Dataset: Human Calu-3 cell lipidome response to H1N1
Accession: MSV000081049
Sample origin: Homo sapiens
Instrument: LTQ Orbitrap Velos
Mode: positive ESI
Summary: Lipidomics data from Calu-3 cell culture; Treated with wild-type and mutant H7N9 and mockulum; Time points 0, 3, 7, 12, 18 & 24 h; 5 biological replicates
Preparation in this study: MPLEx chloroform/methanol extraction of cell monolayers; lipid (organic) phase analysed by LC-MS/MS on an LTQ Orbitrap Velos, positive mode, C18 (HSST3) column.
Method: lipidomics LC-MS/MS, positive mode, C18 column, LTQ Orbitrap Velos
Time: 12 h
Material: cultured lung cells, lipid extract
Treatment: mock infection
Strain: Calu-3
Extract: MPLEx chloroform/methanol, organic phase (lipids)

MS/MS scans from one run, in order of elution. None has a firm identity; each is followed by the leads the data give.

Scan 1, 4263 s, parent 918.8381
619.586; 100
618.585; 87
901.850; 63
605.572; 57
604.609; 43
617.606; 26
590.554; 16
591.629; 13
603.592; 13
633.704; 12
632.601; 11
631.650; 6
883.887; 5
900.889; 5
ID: Tentative composition C58H110NO6+. What was isolated is the M+2 isotope of that ion.

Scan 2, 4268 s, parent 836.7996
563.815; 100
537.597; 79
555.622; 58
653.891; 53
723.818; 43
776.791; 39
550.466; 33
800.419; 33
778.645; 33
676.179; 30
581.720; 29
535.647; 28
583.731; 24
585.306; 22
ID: Tentative composition C53H104NO5+. What was isolated is the M+2 isotope of that ion.

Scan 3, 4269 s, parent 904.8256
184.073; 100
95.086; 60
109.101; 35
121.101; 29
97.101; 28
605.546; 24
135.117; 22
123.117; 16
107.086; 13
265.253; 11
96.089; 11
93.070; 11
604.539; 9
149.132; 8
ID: By mass alone: 149.132 C11H17+, 135.117 C10H15+, 123.117 C9H15+, 121.101 C9H13+, 109.101 C8H13+, 107.086 C8H11+, 97.101 C7H13+, 95.086 C7H11+, 93.070 C7H9+.

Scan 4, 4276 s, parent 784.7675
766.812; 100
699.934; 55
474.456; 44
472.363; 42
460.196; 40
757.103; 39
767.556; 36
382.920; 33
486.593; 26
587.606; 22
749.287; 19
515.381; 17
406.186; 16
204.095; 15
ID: Tentative composition C49H100NO5+. What was isolated is the M+2 isotope of that ion.

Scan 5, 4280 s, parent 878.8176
605.609; 100
577.606; 95
579.573; 92 C38H75O3+
551.574; 36 C37H75O2+
861.856; 17
ID: Composition C55H108NO6+; not identified further. A better scan would help confirm this.

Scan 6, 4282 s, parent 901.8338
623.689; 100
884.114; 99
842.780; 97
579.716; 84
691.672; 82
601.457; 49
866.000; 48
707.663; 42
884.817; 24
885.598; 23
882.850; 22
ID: Tentative composition C57H109N2O5+. Another ion of the same compound would help confirm this.

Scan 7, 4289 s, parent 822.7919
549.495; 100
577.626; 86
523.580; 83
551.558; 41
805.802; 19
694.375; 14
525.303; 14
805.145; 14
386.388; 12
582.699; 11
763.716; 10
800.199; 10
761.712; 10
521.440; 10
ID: Tentative composition C52H104NO5+.

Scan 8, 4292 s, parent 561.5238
561.525; 100 C37H69O3+ (precursor)
97.101; 39 C7H13+
111.117; 26 C8H15+
95.086; 24 C7H11+
109.101; 18 C8H13+
263.237; 17 C18H31O+
123.117; 9 C9H15+
135.116; 8 C10H15+
149.131; 6
245.223; 5
121.101; 5 C9H13+
268.008; 5
163.146; 5
514.136; 4
ID: Tentative composition C37H69O3+. Another ion of the same compound would help confirm this.

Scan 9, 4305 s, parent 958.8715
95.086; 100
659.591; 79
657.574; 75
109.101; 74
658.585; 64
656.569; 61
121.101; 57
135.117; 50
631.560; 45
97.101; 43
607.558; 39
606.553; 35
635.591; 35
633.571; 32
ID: Tentative composition C61H114NO6+. What was isolated is the M+2 isotope of that ion.

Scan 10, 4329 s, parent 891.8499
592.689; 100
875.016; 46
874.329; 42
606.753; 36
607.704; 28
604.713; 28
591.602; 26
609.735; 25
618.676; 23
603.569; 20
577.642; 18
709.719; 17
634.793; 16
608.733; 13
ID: Tentative composition C56H111N2O5+. Another ion of the same compound would help confirm this.

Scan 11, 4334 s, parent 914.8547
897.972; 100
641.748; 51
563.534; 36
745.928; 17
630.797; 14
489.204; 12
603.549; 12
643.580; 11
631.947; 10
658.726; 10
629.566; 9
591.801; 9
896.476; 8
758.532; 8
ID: Tentative composition C59H112NO5+. Another ion of the same compound would help confirm this. Much of the strong signal is not assigned to this ion.

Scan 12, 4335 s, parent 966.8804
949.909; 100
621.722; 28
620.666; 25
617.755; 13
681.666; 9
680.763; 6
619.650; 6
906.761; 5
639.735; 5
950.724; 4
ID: Tentative composition C63H114NO5+. What was isolated is the M+2 isotope of that ion.

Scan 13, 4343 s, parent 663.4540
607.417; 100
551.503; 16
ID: Composition C42H64O4P+; not identified further. A better scan would help confirm this.

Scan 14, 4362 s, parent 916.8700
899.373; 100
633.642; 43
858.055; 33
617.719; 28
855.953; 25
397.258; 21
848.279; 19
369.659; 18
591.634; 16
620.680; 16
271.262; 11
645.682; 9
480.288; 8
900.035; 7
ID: Tentative composition C59H114NO5+. A better scan would help confirm this. Much of the strong signal is not assigned to this ion.

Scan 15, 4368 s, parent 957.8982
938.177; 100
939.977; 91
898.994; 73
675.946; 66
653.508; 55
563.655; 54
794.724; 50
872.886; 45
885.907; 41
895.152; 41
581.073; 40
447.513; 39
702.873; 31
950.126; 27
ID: Tentative composition C61H117N2O5+. Another ion of the same compound would help confirm this.

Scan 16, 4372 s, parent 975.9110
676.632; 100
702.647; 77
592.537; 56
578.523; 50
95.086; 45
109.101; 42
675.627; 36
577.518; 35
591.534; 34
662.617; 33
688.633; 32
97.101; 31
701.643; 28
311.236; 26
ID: Tentative composition C62H120NO6+. Class: Glycerolipids. What was isolated is the M+1 isotope of that ion.

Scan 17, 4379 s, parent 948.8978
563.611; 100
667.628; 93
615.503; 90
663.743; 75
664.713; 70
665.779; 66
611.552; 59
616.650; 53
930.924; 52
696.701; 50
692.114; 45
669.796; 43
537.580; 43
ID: Likely formula C60H114O6 ([M+NH4]+, ion C60H118NO6+).

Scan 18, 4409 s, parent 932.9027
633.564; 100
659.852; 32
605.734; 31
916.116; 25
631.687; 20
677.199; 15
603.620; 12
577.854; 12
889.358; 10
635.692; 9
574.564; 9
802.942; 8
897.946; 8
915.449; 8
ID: Tentative composition C60H118NO5+. A better scan would help confirm this.

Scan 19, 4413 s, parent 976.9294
95.086; 100 C7H11+
109.101; 72 C8H13+
97.101; 60 C7H13+
111.117; 36 C8H15+
123.117; 34 C9H15+
135.117; 32 C10H15+
678.647; 30
121.101; 29 C9H13+
704.663; 21
578.523; 21
265.252; 18 C18H33O+
137.133; 17 C10H17+
677.645; 15 C44H85O4+
577.518; 15 C37H69O4+
ID: Likely formula C62H118O6 ([M+NH4]+, ion C62H122NO6+). A better scan would help confirm this.

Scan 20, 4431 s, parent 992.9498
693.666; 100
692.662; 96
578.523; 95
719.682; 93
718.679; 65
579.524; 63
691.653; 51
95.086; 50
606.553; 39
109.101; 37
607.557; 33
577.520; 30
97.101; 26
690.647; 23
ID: By mass alone: 109.101 C8H13+, 97.101 C7H13+, 95.086 C7H11+.

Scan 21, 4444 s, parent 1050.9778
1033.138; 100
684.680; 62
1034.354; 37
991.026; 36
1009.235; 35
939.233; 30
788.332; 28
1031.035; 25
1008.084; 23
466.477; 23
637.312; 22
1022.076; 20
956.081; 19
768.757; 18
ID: Tentative composition C69H128NO5+. Another ion of the same compound would help confirm this.

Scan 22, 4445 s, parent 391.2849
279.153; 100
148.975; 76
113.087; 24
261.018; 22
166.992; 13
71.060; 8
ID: Tentative composition C24H39O4+. Much of the strong signal is not assigned to this ion.

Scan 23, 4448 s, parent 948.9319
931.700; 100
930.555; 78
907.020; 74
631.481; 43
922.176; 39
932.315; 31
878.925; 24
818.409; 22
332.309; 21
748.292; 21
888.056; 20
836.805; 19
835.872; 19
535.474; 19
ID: Tentative composition C61H122NO5+. A better scan would help confirm this.

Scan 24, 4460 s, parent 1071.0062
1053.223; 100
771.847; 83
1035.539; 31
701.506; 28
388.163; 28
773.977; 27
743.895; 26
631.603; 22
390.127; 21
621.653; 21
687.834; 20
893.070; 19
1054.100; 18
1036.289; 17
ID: Tentative composition C69H132NO6+.

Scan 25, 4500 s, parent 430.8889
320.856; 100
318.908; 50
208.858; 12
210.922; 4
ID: Reads as inorganic or metal-containing ion.

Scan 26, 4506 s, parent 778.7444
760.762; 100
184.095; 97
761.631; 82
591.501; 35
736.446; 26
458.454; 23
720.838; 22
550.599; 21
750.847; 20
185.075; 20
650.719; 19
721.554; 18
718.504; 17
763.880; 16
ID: Tentative composition C53H96NO2+.

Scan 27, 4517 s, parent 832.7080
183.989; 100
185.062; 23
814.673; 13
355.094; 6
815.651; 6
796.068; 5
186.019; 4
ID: Tentative composition C48H97NO7P+. What was isolated is the M+2 isotope of that ion.

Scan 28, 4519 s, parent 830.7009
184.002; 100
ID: Tentative composition C48H97NO7P+. A better scan would help confirm this.

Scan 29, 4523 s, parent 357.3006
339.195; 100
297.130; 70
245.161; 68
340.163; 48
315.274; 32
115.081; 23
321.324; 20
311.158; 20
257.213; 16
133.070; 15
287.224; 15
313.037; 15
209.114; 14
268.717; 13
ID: Tentative composition C21H41O4+. A better scan would help confirm this. Much of the strong signal is not assigned to this ion.
